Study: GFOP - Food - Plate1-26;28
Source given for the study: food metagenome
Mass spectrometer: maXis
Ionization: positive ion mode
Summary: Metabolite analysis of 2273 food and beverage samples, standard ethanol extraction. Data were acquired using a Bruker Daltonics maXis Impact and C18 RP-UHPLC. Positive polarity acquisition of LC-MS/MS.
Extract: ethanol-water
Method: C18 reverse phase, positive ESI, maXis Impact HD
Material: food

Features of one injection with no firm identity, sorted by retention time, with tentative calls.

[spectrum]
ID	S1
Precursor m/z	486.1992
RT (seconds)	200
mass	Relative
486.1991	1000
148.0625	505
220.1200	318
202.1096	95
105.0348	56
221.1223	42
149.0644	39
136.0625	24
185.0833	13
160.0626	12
Best ion formula, uncertain: C23H28N5O7+.

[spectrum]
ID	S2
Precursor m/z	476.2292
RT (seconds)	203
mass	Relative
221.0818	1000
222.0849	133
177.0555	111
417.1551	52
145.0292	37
Best ion formula, uncertain: C25H34NO8+.

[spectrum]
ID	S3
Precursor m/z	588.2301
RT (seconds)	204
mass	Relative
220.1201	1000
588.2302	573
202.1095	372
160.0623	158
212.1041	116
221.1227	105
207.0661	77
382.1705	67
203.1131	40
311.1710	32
C26H38NO14+; most likely C26H37NO14 as [M+H]+. No structure assigned. A better scan would help confirm this.

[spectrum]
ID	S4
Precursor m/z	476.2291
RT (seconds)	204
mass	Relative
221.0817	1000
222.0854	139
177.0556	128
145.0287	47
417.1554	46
Best ion formula, uncertain: C25H34NO8+.

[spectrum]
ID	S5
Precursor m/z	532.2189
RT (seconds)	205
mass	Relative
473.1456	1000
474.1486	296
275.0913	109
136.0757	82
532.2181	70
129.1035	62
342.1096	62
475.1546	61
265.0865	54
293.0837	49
Precursor loses C3H9N to 473.1456. By mass alone: 129.1035 C6H13N2O+. No confident formula. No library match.

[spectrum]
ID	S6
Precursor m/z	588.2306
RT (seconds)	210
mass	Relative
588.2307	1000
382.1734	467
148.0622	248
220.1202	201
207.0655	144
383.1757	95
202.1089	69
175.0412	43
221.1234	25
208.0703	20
Best ion formula, uncertain: C27H34N5O10+.
Structure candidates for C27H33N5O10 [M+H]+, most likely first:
- COc1cc(C=CC(=O)OCC2OC(OCC(C)=CCNc3ncnc4nc[nH]c34)C(O)C(O)C2O)cc(OC)c1O (in silico) (0.10)
- other (0.90)

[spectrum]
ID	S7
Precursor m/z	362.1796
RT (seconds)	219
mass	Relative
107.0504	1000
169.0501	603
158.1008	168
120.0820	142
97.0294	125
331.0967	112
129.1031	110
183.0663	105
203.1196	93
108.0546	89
By mass alone: 120.0820 C8H10N+, 107.0504 C7H7O+, 97.0294 C5H5O2+. No confident formula. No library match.

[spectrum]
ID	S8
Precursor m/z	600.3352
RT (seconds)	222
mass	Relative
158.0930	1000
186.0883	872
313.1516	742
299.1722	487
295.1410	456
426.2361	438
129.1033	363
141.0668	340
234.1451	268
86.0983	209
By mass alone: 158.0930 C6H12N3O2+, 129.1033 C6H13N2O+. No confident formula. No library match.

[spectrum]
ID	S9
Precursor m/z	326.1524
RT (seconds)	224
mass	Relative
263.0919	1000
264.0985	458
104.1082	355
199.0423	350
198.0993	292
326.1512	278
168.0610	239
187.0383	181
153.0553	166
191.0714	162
By mass alone: 104.1082 C5H14NO+. Commonly read as 104.1082 (choline), though other structures fit. No confident formula. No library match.

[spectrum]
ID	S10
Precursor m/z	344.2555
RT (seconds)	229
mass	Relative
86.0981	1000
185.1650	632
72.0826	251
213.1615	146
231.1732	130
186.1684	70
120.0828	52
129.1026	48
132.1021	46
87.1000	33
Ion formula C17H34N3O4+; adduct and structure open. Some main peaks are unassigned, so the spectrum may be mixed.

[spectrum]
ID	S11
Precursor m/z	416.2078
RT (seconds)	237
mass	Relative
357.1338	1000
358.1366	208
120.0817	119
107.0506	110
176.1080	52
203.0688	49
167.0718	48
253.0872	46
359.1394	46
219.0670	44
Precursor loses C3H9N to 357.1338. Best ion formula, uncertain: C23H30NO6+.

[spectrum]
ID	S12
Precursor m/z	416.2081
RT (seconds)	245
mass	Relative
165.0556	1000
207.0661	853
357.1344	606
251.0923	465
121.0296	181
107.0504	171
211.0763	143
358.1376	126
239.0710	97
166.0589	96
Precursor loses C3H9N to 357.1344. Best ion formula, uncertain: C23H30NO6+.

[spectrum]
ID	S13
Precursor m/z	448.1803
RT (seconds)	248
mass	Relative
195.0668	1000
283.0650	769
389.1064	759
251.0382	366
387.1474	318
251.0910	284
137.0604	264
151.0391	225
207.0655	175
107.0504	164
Precursor loses C3H9N to 389.1064. By mass alone: 107.0504 C7H7O+. No confident formula. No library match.

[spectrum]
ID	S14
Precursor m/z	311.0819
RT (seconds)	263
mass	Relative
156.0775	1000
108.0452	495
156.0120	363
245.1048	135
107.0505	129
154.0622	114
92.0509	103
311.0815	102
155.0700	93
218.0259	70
[M+H]+ of C12H14N4O4S, probably Sulfadimethoxine, COc1cc(NS(=O)(=O)c2ccc(N)cc2)nc(OC)n1.
Structure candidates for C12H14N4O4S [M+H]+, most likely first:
- Sulfadimethoxine, COc1cc(NS(=O)(=O)c2ccc(N)cc2)nc(OC)n1 (0.77)
- sulphamoprine, COc1cc(OC)nc(NS(=O)(=O)c2ccc(N)cc2)n1 (0.09)
- Sulfadoxine, COc1ncnc(NS(=O)(=O)c2ccc(N)cc2)c1OC (0.05)
- other (0.09)

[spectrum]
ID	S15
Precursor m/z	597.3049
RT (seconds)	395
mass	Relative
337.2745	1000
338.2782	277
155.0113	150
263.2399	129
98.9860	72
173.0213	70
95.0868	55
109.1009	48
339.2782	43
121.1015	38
A weak lead: LPI 18:2, C27H49O12P, [M+H]+.

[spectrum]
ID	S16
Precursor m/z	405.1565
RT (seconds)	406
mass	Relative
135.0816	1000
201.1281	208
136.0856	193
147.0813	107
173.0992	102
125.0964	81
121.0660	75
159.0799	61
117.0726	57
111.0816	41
By mass alone: 135.0816 C9H11O+, 121.0660 C8H9O+. No confident formula. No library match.

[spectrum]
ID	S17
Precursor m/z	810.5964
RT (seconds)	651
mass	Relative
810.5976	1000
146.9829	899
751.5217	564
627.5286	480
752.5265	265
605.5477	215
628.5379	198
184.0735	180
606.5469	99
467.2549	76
Ion formula C44H86NNaO8P+; adduct and structure open. A better scan would help confirm this.

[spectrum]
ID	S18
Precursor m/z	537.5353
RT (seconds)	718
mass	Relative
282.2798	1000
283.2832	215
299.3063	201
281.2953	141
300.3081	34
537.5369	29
Tentatively N-[2-(hexadecanoylamino)ethyl]hexadecanamide, CCCCCCCCCCCCCCCC(=O)NCCNC(=O)CCCCCCCCCCCCCCC or a related isomer (C34H68N2O2, [M+H]+).
Structure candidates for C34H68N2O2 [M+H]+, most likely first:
- N-[2-(hexadecanoylamino)ethyl]hexadecanamide, CCCCCCCCCCCCCCCC(=O)NCCNC(=O)CCCCCCCCCCCCCCC (0.68)
- other (0.32)

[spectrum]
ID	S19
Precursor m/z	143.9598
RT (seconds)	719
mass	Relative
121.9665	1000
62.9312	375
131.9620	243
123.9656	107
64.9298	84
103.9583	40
Likely inorganic or metal-containing ion.

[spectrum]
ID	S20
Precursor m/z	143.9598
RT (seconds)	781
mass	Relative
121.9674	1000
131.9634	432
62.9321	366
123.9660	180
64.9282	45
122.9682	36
Likely inorganic or metal-containing ion.

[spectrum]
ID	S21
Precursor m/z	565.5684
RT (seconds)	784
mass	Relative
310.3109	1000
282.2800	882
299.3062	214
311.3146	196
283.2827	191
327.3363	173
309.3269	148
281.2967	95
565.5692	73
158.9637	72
Tentatively N-[2-(hexadecanoylamino)ethyl]octadecanamide, CCCCCCCCCCCCCCCCCC(=O)NCCNC(=O)CCCCCCCCCCCCCCC or a related isomer (C36H72N2O2, [M+H]+). Likely class: Fatty Acyls.
Structure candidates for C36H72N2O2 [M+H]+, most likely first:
- N-[2-(hexadecanoylamino)ethyl]octadecanamide, CCCCCCCCCCCCCCCCCC(=O)NCCNC(=O)CCCCCCCCCCCCCCC (0.64)
- other (0.36)

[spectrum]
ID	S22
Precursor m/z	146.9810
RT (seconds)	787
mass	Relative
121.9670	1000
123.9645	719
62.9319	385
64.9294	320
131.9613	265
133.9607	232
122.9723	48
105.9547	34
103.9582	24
Likely inorganic or metal-containing ion.

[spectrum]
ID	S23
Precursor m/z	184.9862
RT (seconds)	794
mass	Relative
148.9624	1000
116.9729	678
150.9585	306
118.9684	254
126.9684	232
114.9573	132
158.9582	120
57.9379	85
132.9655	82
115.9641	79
Likely inorganic or metal-containing ion.
